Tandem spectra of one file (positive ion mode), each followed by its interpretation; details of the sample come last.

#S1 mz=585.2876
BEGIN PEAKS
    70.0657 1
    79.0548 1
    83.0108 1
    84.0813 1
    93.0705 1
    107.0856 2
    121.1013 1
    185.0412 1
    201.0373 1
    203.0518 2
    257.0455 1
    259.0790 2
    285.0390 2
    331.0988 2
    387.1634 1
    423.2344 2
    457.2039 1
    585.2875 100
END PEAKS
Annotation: Fragments with one fitting formula: 121.1013 C9H13+, 107.0856 C8H11+, 93.0705 C7H9+, 84.0813 C5H10N+, 79.0548 C6H7+, 70.0657 C4H8N+. Possible markers: 84.0813 (lysine or pipecolate immonium), 70.0657 (proline immonium). No formula scored well. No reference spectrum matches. Collision energy 27.5.

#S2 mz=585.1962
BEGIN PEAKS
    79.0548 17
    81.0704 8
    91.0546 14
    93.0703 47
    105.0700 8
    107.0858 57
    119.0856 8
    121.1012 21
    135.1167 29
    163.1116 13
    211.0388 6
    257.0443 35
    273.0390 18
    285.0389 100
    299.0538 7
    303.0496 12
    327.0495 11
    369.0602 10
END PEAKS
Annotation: Ranked ion formulas (unconfirmed): C30H33O12+ 0.84. Top candidate: [M+H]+ of C30H32O12. If C30H33O12+: assigned ions: 369.0602 C19H13O8+, 327.0495 C17H11O7+, 303.0496 C15H11O7+, 285.0389 C15H9O6+, 273.0390 C14H9O6+, 257.0443 C14H9O5+, 211.0388 C13H7O3+, 163.1116 C11H15O+, 135.1167 C10H15+, 121.1012 C9H13+, 119.0856 C9H11+, 107.0858 C8H11+, 105.0700 C8H9+, 93.0703 C7H9+, 91.0546 C7H7+, 81.0704 C6H9+, 79.0548 C6H7+. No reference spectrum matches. Collision energy 27.5.

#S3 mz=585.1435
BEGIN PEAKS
    69.0342 7 C4H5O+
    85.0289 18 C4H5O2+
    257.0441 16 C14H9O5+
    261.0386 8
    271.0592 6
    273.0389 100 C14H9O6+
    285.0391 12 C15H9O6+
    299.0538 18
    303.0494 57 C15H11O7+
    313.0699 6
    327.0493 27 C17H11O7+
    339.0493 17
    351.0491 9
    357.0600 22 C18H13O8+
    369.0601 17
    387.0704 19 C19H15O9+
    405.0811 23 C19H17O10+
    423.0917 9 C19H19O11+
END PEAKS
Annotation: [M+H]+ of C25H28O16; a weak lead is O=c1c2cc(O)c(OC3OC(CO)C(O)C(O)C3O)cc2oc2cc(O)c(C3OC(CO)C(O)C(O)C3O)c(O)c12 or something close to it. Estimated probability 0.52. Collision energy 27.5.
Ranked candidates for C25H28O16 [M+H]+: Neomangiferin, O=c1c2cc(OC3OC(CO)C(O)C(O)C3O)c(O)cc2oc2cc(O)c(C3OC(CO)C(O)C(O)C3O)c(O)c12 14%; O=c1c2cc(O)c(OC3OC(CO)C(O)C(O)C3O)cc2oc2cc(O)c(C3OC(CO)C(O)C(O)C3O)c(O)c12 6%; none of these 80%

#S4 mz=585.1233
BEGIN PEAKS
    79.0548 17 C6H7+
    107.0493 9 C7H7O+
    135.0439 5 C8H7O2+
    163.0387 100 C9H7O3+
    257.0441 26 C14H9O5+
    273.0388 11 C14H9O6+
    285.0389 67 C15H9O6+
    327.0499 5 C17H11O7+
    465.0809 7 C24H17O10+
END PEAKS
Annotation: [M+H]+ of C28H24O14; a weak lead is O=C(C=Cc1ccc(O)c(O)c1)OC1C(c2c(O)cc3oc4cc(O)c(O)cc4c(=O)c3c2O)OC(CO)C(O)C1O or something close to it. Estimated probability 0.52. Collision energy 27.5.
Ranked candidates for C28H24O14 [M+H]+: O=C(C=Cc1ccc(O)c(O)c1)OC1C(c2c(O)cc3oc4cc(O)c(O)cc4c(=O)c3c2O)OC(CO)C(O)C1O 26%; none of these 74%

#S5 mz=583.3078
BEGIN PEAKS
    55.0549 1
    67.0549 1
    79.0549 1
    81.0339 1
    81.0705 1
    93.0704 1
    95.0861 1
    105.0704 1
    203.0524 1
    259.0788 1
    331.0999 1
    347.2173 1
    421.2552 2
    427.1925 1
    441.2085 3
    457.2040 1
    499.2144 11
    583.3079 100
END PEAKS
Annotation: Losses from the precursor: C6H10O5 to 421.2552. Fragments with one fitting formula: 105.0704 C8H9+, 93.0704 C7H9+, 81.0705 C6H9+. No formula scored well. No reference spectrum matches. Collision energy 27.5.

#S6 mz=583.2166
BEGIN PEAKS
    65.0393 25 C5H5+
    67.0550 6 C5H7+
    70.0659 9
    110.0365 22 C6H6O2+•
    111.0442 35 C6H7O2+
    121.0284 19 C7H5O2+
    125.0597 26 C7H9O2+
    151.0388 38 C8H7O3+
    153.0544 100 C8H9O3+
    161.0595 7 C10H9O2+
    167.0702 11 C9H11O3+
    247.0965 14 C14H15O4+
    253.0852 11
    297.1121 9 C18H17O4+
    307.0968 9 C19H15O4+
    325.1066 48 C19H17O5+
    339.1222 27 C20H19O5+
    357.1324 48
END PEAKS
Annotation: Ion formula probably C31H35O11+. Estimated probability 0.81. Collision energy 27.5.

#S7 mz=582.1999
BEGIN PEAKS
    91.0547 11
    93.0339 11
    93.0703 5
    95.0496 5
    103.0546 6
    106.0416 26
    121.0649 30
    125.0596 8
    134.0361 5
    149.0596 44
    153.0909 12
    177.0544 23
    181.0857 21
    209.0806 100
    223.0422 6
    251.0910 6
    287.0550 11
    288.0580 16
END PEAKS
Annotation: Fragments with one fitting formula: 125.0596 C7H9O2+, 121.0649 C8H9O+, 103.0546 C8H7+, 95.0496 C6H7O+, 93.0703 C7H9+, 93.0339 C6H5O+, 91.0547 C7H7+. Ranked ion formulas (unconfirmed): C27H36NO11S+ 0.17. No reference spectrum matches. Collision energy 27.5.

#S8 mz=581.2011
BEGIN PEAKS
    65.0394 16 C5H5+
    67.0549 14 C5H7+
    79.0549 11 C6H7+
    81.0703 12 C6H9+
    110.0365 16 C6H6O2+•
    111.0443 24 C6H7O2+
    121.0287 12 C7H5O2+
    125.0600 16 C7H9O2+
    137.0595 11 C8H9O2+
    151.0389 51 C8H7O3+
    153.0545 70 C8H9O3+
    167.0702 84 C9H11O3+
    245.0805 11 C14H13O4+
    252.0779 21 C16H12O3+•
    267.1006 12
    295.0960 16 C18H15O4+
    323.0909 74 C19H15O5+
    355.1171 100 C20H19O6+
END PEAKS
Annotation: Ion formula probably C31H33O11+. Estimated probability 0.79. Collision energy 27.5.

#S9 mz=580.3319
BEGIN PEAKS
    55.0550 27 C4H7+
    67.0549 46 C5H7+
    69.0706 29 C5H9+
    79.0548 41 C6H7+
    81.0704 68 C6H9+
    83.0862 20 C6H11+
    91.0547 27 C7H7+
    93.0703 37 C7H9+
    97.0652 36 C6H9O+
    97.1016 21 C7H13+
    105.0700 25 C8H9+
    107.0861 25 C8H11+
    119.0855 22 C9H11+
    269.1749 22 C15H25O4+
    273.1841 34
    291.1952 87 C18H27O3+
    365.2317 100
    383.2419 53
END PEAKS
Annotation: Ion C27H50NO12+, likely [M+NH4]+ of C27H46O12; structure open. Estimated probability 0.99. Collision energy 27.5.

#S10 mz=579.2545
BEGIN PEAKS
    70.0539 8
    70.0657 8 C4H8N+
    81.0705 10 C6H9+
    85.0289 9 C4H5O2+
    97.0288 13 C5H5O2+
    166.0500 9 C8H8NO3+
    167.0702 21 C9H11O3+
    204.1384 12 C13H18NO+
    206.1536 20 C13H20NO+
    255.1130 9 C15H15N2O2+
    283.1073 100 C16H15N2O3+
    287.1018 10
    301.1183 66 C16H17N2O4+
    319.1284 57 C16H19N2O5+
    329.1122 19
    357.1805 9 C20H25N2O4+
    399.1906 46 C19H29NO8+•
    417.2014 77 C22H29N2O6+
END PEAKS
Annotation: Ion formula probably C28H39N2O11+. Estimated probability 0.51. Collision energy 27.5.

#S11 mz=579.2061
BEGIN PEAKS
    55.0550 6 C4H7+
    69.0706 20 C5H9+
    79.0547 5 C6H7+
    81.0705 7 C6H9+
    93.0703 11 C7H9+
    121.1012 6 C9H13+
    139.1116 11 C9H15O+
    157.1222 9 C9H17O2+
    211.0386 5 C13H7O3+
    229.0496 5 C13H9O4+
    257.0441 51 C14H9O5+
    273.0389 23 C14H9O6+
    285.0389 100 C15H9O6+
    299.0541 8
    303.0495 62 C15H11O7+
    327.0493 11 C17H11O7+
    369.0606 8
    459.1646 11 C24H27O9+
END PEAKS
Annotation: Ion formula probably C28H35O13+. Estimated probability 0.75. Collision energy 27.5.

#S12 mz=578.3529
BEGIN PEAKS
    55.0550 13 C4H7+
    67.0549 25 C5H7+
    79.0548 28 C6H7+
    81.0704 58 C6H9+
    83.0861 12 C6H11+
    91.0546 19 C7H7+
    93.0703 20 C7H9+
    95.0860 17 C7H11+
    105.0702 18 C8H9+
    107.0857 14 C8H11+
    109.0650 25 C7H9O+
    119.0856 16 C9H11+
    121.1012 12 C9H13+
    149.0234 16 C8H5O3+
    275.2001 55 C18H27O2+
    349.2369 100
    367.2473 15 C21H35O5+
    381.2626 18
END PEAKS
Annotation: Ion C28H52NO11+, likely [M+NH4]+ of C28H48O11; structure open. Estimated probability 0.89. Collision energy 27.5.

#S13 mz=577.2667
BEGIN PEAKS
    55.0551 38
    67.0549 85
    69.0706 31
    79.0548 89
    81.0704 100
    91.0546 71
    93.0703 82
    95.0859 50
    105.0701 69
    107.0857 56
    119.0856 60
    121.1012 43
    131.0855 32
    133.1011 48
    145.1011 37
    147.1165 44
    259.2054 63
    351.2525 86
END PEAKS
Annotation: Ranked ion formulas (unconfirmed): C27H45O11S+ 0.64. If C27H45O11S+: fragments: 351.2525 C21H35O4+, 259.2054 C18H27O+, 147.1165 C11H15+, 145.1011 C11H13+, 133.1011 C10H13+, 131.0855 C10H11+, 121.1012 C9H13+, 119.0856 C9H11+, 107.0857 C8H11+, 105.0701 C8H9+, 95.0859 C7H11+, 93.0703 C7H9+, 91.0546 C7H7+, 81.0704 C6H9+, 79.0548 C6H7+, 69.0706 C5H9+, 67.0549 C5H7+, 55.0551 C4H7+. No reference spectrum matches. Collision energy 27.5.

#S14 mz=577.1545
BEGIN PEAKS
    79.0548 7 C6H7+
    81.0704 27 C6H9+
    109.0650 52 C7H9O+
    137.0595 34 C8H9O2+
    173.0807 7 C8H13O4+
    211.0389 7 C13H7O3+
    229.0494 5 C13H9O4+
    257.0441 49 C14H9O5+
    261.0384 5
    273.0389 23 C14H9O6+
    285.0389 100 C15H9O6+
    299.0537 6
    303.0495 71 C15H11O7+
    313.0702 17 C17H13O6+
    327.0490 10
    369.0602 7 C19H13O8+
    387.0707 5 C19H15O9+
    457.1122 15 C23H21O10+
END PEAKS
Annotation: Ion C27H29O14+, likely [M+H]+ of C27H28O14; structure open. Estimated probability 0.87. Collision energy 27.5.

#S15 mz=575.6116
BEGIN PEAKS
    55.0550 43 C4H7+
    57.0706 77 C4H9+
    67.0549 63 C5H7+
    69.0705 74 C5H9+
    71.0862 57 C5H11+
    79.0548 11 C6H7+
    81.0704 91 C6H9+
    83.0860 59 C6H11+
    85.1016 32 C6H13+
    95.0859 100 C7H11+
    97.1015 47 C7H13+
    109.1013 58 C8H13+
    111.1170 33 C8H15+
    123.1168 26 C9H15+
    125.1325 15 C9H17+
    137.1322 12 C10H17+
    557.6003 13
    575.6087 13 precursor
END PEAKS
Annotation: Ion formula probably C40H79O+. Estimated probability 0.81. Collision energy 27.5.

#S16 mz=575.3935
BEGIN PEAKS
    55.0550 26 C4H7+
    67.0549 73 C5H7+
    69.0705 28 C5H9+
    71.0498 25 C4H7O+
    79.0548 55 C6H7+
    81.0704 100 C6H9+
    91.0547 43 C7H7+
    93.0703 60 C7H9+
    95.0859 36 C7H11+
    105.0701 34 C8H9+
    107.0856 37 C8H11+
    119.0855 21 C9H11+
    121.1011 21 C9H13+
    133.1010 22 C10H13+
    149.1326 19 C11H17+
    275.2002 35 C18H27O2+
    307.2260 25
    575.3953 58 precursor
END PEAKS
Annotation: Ion formula probably C34H55O7+. The call may need more than this one scan. Estimated probability 0.54. Collision energy 27.5.

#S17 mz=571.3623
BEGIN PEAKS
    55.0550 24 C4H7+
    67.0549 51 C5H7+
    69.0706 27 C5H9+
    79.0548 54 C6H7+
    81.0704 41 C6H9+
    91.0546 45 C7H7+
    93.0703 42 C7H9+
    95.0495 18 C6H7O+
    95.0859 22 C7H11+
    105.0701 33 C8H9+
    107.0494 14 C7H7O+
    107.0857 19 C8H11+
    119.0856 22 C9H11+
    147.1166 17 C11H15+
    171.1165 13 C13H15+
    273.1845 20 C18H25O2+
    291.1949 71
    571.3613 100 precursor
END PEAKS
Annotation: Composition C34H51O7+; not identified further. Estimated probability 1.00. Collision energy 27.5.

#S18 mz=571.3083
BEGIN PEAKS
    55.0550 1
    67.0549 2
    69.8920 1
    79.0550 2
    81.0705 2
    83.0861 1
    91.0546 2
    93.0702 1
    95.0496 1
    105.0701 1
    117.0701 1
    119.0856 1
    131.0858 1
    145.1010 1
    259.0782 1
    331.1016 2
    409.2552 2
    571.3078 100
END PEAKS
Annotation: Fragments with one fitting formula: 145.1010 C11H13+, 131.0858 C10H11+, 119.0856 C9H11+, 117.0701 C9H9+, 105.0701 C8H9+, 95.0496 C6H7O+, 93.0702 C7H9+, 91.0546 C7H7+, 83.0861 C6H11+. Possible markers: 91.0546 (benzyl or tropylium). No formula scored well. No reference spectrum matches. Collision energy 27.5.

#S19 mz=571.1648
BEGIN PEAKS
    121.0285 100 C7H5O2+
    189.0178 20
    195.0286 26 C9H7O5+
    207.0283 23 C10H7O5+
    219.0284 51 C11H7O5+
    231.0283 25 C12H7O5+
    243.0285 29 C13H7O5+
    261.0389 40 C13H9O6+
    273.0391 24 C14H9O6+
    285.0391 19 C15H9O6+
    337.0696 21
    355.0812 24
    367.0804 31
    379.0803 27
    391.0803 23
    403.1037 23 C20H19O9+
    421.0911 26 C23H17O8+
    469.1123 32 C24H21O10+
END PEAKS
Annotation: [M+H]+ of C25H30O15; a weak lead is O=C(c1ccc(O)cc1)c1c(O)c(C2OC(CO)C(O)C(O)C2O)c(O)c(C2OC(CO)C(O)C(O)C2O)c1O or something close to it. Estimated probability 0.52. Collision energy 27.5.
Ranked candidates for C25H30O15 [M+H]+: O=C(c1ccc(O)cc1)c1c(O)c(C2OC(CO)C(O)C(O)C2O)c(O)c(C2OC(CO)C(O)C(O)C2O)c1O 35%; Tenuiphenone B, O=C(c1cccc(O)c1)c1c(O)c(C2OC(CO)C(O)C(O)C2O)c(O)c(C2OC(CO)C(O)C(O)C2O)c1O 10%; none of these 55%

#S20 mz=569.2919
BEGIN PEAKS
    185.0416 1 C6H10NaO5+
    203.0532 1 C6H12NaO6+
    259.0789 1 C9H16NaO7+
    331.1007 1 C12H20NaO9+
    407.2404 1 C21H36NaO6+
    457.2041 2 C20H34NaO10+
    471.2191 2
    569.2922 100 precursor
END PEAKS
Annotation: Ion C27H46NaO11+, likely [M+Na]+ of C27H46O11; structure open. Estimated probability 0.89. Collision energy 27.5.

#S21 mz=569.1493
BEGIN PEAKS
    69.0342 22 C4H5O+
    85.0289 15 C4H5O2+
    119.0492 17 C8H7O+
    147.0438 61 C9H7O2+
    271.0597 20 C15H11O5+
    272.0310 16 C14H8O6+•
    285.0387 12
    287.0544 90 C15H11O6+
    298.0464 12
    299.0550 20 C16H11O6+
    313.0697 28
    317.0650 100
    341.0648 50
    353.0647 17
    371.0751 22
    383.0755 25
    401.0862 24 C20H17O9+
    419.0965 43 C20H19O10+
END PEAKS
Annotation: Composition C25H29O15+; not identified further. Estimated probability 1.00. Collision energy 27.5.

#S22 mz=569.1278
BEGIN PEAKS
    121.0285 100 C7H5O2+
    137.0231 9 C7H5O3+
    147.0438 6 C9H7O2+
    167.0701 5 C9H11O3+
    287.0544 5
    299.0544 37 C16H11O6+
    300.0620 21
    311.0545 22 C17H11O6+
    313.0701 7 C17H13O6+
    329.0651 67 C17H13O7+
    339.0869 5 C19H15O6+
    353.0649 9 C19H13O7+
    383.0749 5
    413.0861 8 C21H17O9+
    431.0969 18 C21H19O10+
    449.0860 17 C24H17O9+
    551.1180 5 C28H23O12+ (H2O lost)
    569.1280 92 precursor
END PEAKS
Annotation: [M+H]+ of C28H24O13; a weak lead is 2''-O-p-Hydroxybenzoylorientin, O=C(OC1C(c2c(O)cc(O)c3c(=O)cc(-c4ccc(O)c(O)c4)oc23)OC(CO)C(O)C1O)c1ccc(O)cc1 or something close to it. Estimated probability 0.52. Collision energy 27.5.
Ranked candidates for C28H24O13 [M+H]+: 2''-O-p-Hydroxybenzoylorientin, O=C(OC1C(c2c(O)cc(O)c3c(=O)cc(-c4ccc(O)c(O)c4)oc23)OC(CO)C(O)C1O)c1ccc(O)cc1 13%; none of these 87%

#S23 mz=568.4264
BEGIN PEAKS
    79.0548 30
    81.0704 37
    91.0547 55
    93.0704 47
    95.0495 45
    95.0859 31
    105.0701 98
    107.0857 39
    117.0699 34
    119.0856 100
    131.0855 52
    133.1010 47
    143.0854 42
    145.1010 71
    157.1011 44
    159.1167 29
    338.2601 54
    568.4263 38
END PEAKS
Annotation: Fragments with one fitting formula: 159.1167 C12H15+, 157.1011 C12H13+, 145.1010 C11H13+, 143.0854 C11H11+, 133.1010 C10H13+, 131.0855 C10H11+, 119.0856 C9H11+, 117.0699 C9H9+, 107.0857 C8H11+, 105.0701 C8H9+, 95.0859 C7H11+, 95.0495 C6H7O+, 93.0704 C7H9+, 91.0547 C7H7+, 81.0704 C6H9+, 79.0548 C6H7+. Possible markers: 91.0547 (benzyl or tropylium). Ranked ion formulas (unconfirmed): C36H59NO2P+ 0.09. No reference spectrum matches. Collision energy 27.5.

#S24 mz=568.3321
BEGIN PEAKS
    69.0342 24 C4H5O+
    70.0658 25
    81.0705 58 C6H9+
    105.0704 32 C8H9+
    107.0858 31 C8H11+
    115.0392 27 C5H7O3+
    119.0855 51 C9H11+
    121.0285 100 C7H5O2+
    135.1168 50 C10H15+
    147.0437 29 C9H7O2+
    203.1791 40 C15H23+
    221.1898 48 C15H25O+
    273.0394 26 C14H9O6+
    285.0385 32
    297.0391 49
    299.0539 42
    311.0551 25
    329.0652 70
END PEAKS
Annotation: Ion formula probably C26H50NO12+. Estimated probability 0.81. Collision energy 27.5.

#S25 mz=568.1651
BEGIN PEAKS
    107.0494 26 C7H7O+
    121.0286 27 C7H5O2+
    165.0181 26 C8H5O4+
    183.0285 27 C8H7O5+
    195.0288 100 C9H7O5+
    207.0281 34 C10H7O5+
    225.0391 41 C10H9O6+
    231.0288 27 C12H7O5+
    249.0389 31 C12H9O6+
    271.0596 34 C15H11O5+
    273.0387 36
    301.0694 30
    325.0702 56 C18H13O6+
    355.0808 58 C19H15O7+
    367.0800 29
    385.0918 35 C20H17O8+
    403.1008 81
    421.1120 63
END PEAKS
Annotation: Ion formula probably C25H30NO14+. Estimated probability 0.83. Collision energy 27.5.

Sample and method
Species named by the depositors: Bombax ceiba
MS platform: Q Exactive
Study: Reference metabolome of Bombax ceiba, several tissues, redundant spectra removed
